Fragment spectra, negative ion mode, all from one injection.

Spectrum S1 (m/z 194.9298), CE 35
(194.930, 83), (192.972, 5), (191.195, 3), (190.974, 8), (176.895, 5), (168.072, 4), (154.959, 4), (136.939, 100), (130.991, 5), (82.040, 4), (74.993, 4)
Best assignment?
Reads as inorganic or metal-containing ion. Estimated probability 0.80. Eluted at 1068 s.

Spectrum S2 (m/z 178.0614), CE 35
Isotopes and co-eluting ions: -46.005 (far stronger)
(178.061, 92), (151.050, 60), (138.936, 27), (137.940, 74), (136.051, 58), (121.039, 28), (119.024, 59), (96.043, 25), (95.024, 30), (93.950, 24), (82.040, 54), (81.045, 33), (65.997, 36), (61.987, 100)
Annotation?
Losses from the precursor: HCN to 151.050, C2H2O to 136.051. Formula: undetermined. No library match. Eluted at 1067 s.

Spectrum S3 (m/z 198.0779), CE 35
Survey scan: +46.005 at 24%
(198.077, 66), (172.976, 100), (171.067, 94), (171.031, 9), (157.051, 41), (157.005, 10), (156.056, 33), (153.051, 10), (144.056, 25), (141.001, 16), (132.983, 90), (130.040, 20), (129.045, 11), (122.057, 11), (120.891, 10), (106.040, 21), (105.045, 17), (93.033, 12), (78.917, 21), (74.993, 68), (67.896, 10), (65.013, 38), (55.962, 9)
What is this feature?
Losses from the precursor: HCN to 171.067. Fragments with one fitting formula: 171.067 C8H11O4-, 157.051 C7H9O4-. Formula: undetermined. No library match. Eluted at 1064 s.

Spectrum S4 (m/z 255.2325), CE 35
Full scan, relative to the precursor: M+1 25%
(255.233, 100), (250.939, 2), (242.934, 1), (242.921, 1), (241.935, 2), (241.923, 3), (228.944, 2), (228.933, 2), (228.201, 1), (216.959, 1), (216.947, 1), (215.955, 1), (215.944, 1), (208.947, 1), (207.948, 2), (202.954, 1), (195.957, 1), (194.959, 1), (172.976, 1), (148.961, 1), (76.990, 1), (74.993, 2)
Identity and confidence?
Ion formula C16H31O2-; adduct and structure open. Eluted at 1073 s.

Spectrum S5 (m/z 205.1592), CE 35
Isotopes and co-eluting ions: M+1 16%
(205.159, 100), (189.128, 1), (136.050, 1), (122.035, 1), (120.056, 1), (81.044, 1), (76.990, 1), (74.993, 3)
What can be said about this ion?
Best ion formula, uncertain: C14H21O-. A better scan would help confirm this. Eluted at 1055 s.

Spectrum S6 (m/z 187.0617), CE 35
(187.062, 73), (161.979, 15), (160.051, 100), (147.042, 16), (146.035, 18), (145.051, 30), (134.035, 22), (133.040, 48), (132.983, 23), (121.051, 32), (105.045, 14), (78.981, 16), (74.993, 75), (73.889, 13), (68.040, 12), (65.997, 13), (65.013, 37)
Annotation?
Losses from the precursor: HCN to 160.051, C2H2O to 145.051. Fragments with one fitting formula: 145.051 C6H9O4-, 121.051 C4H9O4-. Formula: undetermined. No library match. Eluted at 1052 s.

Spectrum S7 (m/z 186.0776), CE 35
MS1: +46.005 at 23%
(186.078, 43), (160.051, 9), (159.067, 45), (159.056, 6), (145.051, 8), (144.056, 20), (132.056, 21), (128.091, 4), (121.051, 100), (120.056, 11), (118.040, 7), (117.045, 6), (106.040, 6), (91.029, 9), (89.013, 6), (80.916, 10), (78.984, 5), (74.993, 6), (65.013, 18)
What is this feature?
Losses from the precursor: HCN to 159.067. Fragments with one fitting formula: 159.067 C7H11O4-, 145.051 C6H9O4-. Formula candidates: C8H12NO4- (score 0.10, explains 30%). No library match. Eluted at 1059 s.

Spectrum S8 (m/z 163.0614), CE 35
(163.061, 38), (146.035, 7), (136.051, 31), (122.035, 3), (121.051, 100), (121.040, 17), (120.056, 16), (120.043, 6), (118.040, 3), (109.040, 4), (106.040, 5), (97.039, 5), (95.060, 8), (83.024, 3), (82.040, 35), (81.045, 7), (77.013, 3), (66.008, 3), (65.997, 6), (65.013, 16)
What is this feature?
Losses from the precursor: HCN to 136.051, C2H2O to 121.051, HNCO to 120.056. Fragments with one fitting formula: 121.051 C4H9O4-. Formula: undetermined. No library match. Eluted at 1050 s.

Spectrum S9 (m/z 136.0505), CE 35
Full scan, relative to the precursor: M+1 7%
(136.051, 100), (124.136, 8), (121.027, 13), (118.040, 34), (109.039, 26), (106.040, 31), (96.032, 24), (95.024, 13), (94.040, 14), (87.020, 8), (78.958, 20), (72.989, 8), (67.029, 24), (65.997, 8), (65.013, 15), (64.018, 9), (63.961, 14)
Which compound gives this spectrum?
Losses from the precursor: H2O to 118.040, HCN to 109.039, CH2O to 106.040, C2H2O to 94.040. Formula: undetermined. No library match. Eluted at 1071 s.

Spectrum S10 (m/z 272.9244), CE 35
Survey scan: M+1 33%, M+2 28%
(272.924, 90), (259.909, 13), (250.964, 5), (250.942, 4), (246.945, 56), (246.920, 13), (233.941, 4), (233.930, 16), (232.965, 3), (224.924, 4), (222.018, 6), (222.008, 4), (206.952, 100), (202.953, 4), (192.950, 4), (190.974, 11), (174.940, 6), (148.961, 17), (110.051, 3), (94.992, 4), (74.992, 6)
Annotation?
Reads as inorganic or metal-containing ion. Estimated probability 0.80. Eluted at 1071 s.

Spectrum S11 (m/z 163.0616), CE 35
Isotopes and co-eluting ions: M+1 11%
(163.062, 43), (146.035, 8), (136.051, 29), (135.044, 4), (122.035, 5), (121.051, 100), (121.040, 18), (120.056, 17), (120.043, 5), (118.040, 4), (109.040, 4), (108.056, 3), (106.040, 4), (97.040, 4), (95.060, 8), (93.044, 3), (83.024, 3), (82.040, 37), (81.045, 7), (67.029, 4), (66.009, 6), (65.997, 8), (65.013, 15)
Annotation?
Losses from the precursor: HCN to 136.051, C2H2O to 121.051, HNCO to 120.056. Fragments with one fitting formula: 121.051 C4H9O4-. Formula: undetermined. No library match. Eluted at 1074 s.

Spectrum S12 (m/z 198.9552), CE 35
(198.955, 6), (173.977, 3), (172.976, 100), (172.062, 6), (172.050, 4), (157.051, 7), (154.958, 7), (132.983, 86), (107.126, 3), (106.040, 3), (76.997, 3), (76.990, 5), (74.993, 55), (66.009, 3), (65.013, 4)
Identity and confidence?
Reads as inorganic or metal-containing ion. Estimated probability 0.80. Eluted at 1055 s.

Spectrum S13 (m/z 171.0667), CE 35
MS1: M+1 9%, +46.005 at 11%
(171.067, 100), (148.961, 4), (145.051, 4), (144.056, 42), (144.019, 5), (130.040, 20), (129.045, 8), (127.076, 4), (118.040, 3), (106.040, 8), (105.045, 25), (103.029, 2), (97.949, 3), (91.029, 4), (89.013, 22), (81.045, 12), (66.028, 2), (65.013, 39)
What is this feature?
Best ion formula, uncertain: C9H7N4-. This spectrum alone may not be enough to confirm it. Eluted at 1074 s.

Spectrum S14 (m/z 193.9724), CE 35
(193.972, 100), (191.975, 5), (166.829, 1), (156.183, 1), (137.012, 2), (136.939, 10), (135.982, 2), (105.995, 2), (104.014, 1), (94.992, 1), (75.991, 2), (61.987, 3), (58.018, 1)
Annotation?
Reads as inorganic or metal-containing ion. A better scan would help confirm this. Estimated probability 0.78. Eluted at 1054 s.

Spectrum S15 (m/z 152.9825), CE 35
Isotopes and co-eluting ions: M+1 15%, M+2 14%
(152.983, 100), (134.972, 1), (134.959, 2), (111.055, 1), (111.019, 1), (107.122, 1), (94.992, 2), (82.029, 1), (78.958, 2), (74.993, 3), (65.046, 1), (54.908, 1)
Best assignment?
Best ion formula, uncertain: C6HO5-. May be an in-source fragment. Eluted at 1051 s.

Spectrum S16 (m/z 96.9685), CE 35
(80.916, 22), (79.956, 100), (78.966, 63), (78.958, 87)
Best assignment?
Reads as inorganic or metal-containing ion. Estimated probability 0.80. The spectrum may be mixed. Eluted at 1070 s.

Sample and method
Instrument: Q Exactive
Study design: Stable-isotope probing of natural marine microbial communities from Puget Sound seawater spiked with 13C7,15N-labelled homarine. Particulate samples were collected over a time course (0 to 96 hours) to track homarine degradation products, with unamended seawater as control.
Preparation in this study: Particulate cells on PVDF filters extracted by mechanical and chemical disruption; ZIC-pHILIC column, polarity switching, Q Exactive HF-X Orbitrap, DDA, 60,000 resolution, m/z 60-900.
This injection: time: 0 hours; method: HILIC negative mode DDA; material: marine particulate matter on filter; dose: 90 nM; setting: Puget Sound seawater, 8 m depth, summer; treatment: 13C7,15N-labelled homarine; latitude and longitude as deposited: 48.15 N, 123.01 W
Dataset: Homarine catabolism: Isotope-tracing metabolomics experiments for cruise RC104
